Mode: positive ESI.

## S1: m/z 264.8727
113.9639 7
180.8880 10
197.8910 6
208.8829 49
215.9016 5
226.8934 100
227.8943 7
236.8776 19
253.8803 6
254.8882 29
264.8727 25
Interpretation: Likely inorganic or metal-containing ion. RT 11.2 min.

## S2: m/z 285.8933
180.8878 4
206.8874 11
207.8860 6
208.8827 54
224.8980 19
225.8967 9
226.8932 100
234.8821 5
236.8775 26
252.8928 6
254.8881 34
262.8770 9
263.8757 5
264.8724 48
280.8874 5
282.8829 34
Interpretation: Likely inorganic or metal-containing ion. RT 11.2 min.

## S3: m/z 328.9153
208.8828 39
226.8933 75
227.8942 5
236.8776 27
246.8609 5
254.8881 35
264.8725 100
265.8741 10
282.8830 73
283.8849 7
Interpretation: Likely inorganic or metal-containing ion. RT 11.2 min.

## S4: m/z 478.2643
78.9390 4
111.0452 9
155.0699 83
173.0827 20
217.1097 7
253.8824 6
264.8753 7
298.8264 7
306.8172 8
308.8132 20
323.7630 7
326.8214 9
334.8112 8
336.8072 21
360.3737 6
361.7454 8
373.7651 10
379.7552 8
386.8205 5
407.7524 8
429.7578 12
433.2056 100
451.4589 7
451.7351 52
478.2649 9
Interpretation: Mass differences fit C2H7N to 433.2056. Fragments with one fitting formula: 111.0452 C6H7O2+. RT 11.2 min.

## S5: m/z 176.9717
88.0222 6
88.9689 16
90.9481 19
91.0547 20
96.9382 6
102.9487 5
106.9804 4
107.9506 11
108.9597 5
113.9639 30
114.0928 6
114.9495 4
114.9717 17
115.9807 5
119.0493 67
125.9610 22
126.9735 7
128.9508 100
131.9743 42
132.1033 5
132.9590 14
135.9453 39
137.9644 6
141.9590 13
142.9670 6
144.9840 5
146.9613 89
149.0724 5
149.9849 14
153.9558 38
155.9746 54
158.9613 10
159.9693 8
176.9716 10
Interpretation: Likely inorganic or metal-containing ion. RT 11.2 min.

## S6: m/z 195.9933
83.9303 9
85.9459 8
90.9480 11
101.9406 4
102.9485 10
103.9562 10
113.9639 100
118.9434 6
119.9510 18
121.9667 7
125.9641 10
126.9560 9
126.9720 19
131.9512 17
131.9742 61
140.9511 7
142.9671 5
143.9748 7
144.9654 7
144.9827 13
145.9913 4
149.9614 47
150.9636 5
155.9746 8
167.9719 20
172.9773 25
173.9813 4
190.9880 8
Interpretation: Likely inorganic or metal-containing ion. RT 11.2 min.

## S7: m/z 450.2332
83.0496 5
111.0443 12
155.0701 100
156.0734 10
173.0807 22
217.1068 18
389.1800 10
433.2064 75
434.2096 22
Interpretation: Mass differences fit NH3 to 433.2064. [M+NH4]+ of C20H32O10, probably 1,4,7,14,17,20-hexaoxacyclohexacosane-8,13,21,26-tetrone, O=C1CCCCC(=O)OCCOCCOC(=O)CCCCC(=O)OCCOCCO1. RT 11.2 min.
Possible structures for C20H32O10 [M+NH4]+ (probability): 1,4,7,14,17,20-hexaoxacyclohexacosane-8,13,21,26-tetrone, O=C1CCCCC(=O)OCCOCCOC(=O)CCCCC(=O)OCCOCCO1: 0.74; none of these: 0.26

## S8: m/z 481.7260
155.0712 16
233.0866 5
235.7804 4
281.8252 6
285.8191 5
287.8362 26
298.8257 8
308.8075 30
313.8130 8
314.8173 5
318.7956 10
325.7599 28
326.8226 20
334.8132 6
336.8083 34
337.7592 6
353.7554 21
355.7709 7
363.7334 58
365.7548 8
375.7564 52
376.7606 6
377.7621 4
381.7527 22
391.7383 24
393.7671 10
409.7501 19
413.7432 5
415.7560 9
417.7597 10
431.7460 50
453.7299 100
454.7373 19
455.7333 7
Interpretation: Likely inorganic or metal-containing ion. RT 11.2 min.

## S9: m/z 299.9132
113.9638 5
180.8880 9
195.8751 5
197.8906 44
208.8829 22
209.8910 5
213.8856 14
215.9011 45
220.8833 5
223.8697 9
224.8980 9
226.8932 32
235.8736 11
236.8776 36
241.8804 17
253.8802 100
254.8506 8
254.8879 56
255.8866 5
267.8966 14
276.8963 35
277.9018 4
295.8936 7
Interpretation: Likely inorganic or metal-containing ion. RT 11.2 min.

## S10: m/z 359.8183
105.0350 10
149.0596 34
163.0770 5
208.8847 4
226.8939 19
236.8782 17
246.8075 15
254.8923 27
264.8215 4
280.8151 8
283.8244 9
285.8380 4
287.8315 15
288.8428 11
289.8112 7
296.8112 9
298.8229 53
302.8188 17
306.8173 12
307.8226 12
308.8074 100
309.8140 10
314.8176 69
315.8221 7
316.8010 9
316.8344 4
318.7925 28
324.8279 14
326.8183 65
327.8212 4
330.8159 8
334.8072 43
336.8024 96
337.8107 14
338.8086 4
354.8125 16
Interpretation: Likely inorganic or metal-containing ion. RT 11.2 min.

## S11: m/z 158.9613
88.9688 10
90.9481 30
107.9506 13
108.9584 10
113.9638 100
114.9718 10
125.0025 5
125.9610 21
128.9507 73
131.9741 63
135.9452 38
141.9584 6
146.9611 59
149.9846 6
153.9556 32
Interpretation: Likely inorganic or metal-containing ion. RT 11.2 min.

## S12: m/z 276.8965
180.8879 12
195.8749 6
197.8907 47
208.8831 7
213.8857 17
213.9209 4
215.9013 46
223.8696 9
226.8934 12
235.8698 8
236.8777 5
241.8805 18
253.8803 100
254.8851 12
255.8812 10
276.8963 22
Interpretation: Likely inorganic or metal-containing ion. RT 11.2 min.

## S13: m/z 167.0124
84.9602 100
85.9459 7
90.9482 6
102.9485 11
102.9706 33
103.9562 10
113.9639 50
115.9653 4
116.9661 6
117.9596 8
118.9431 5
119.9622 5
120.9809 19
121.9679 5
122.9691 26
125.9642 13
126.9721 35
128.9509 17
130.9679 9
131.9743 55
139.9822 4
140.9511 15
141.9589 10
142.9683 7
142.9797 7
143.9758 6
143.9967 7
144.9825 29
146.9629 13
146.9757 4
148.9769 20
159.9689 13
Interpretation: Likely inorganic or metal-containing ion. RT 11.2 min.

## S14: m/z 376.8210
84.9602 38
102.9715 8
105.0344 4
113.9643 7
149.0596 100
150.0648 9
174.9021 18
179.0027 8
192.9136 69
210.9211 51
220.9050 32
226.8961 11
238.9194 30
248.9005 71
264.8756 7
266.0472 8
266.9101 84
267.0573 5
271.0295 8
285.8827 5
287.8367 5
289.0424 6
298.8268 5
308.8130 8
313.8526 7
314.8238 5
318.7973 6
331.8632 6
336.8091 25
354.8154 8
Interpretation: Likely inorganic or metal-containing ion. RT 11.2 min.

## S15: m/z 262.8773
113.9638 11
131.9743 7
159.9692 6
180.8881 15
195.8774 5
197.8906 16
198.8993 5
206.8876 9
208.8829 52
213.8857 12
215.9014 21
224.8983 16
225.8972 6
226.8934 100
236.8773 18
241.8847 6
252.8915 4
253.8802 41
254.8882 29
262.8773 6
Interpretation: Likely inorganic or metal-containing ion. RT 11.3 min.

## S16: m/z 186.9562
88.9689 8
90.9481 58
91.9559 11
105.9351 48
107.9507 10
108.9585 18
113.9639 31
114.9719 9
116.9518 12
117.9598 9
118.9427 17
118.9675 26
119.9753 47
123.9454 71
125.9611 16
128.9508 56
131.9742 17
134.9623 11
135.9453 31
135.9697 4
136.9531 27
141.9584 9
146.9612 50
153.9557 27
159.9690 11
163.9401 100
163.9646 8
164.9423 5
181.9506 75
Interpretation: Likely inorganic or metal-containing ion. RT 11.3 min.

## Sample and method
Species: Homo sapiens
MS platform: Q Exactive
Study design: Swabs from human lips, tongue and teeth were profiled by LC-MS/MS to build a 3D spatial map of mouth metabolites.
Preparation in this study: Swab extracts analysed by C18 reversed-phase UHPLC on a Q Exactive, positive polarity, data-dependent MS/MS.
Method: C18 RP-UHPLC, Q Exactive, positive mode
Material: mouth swab
Title: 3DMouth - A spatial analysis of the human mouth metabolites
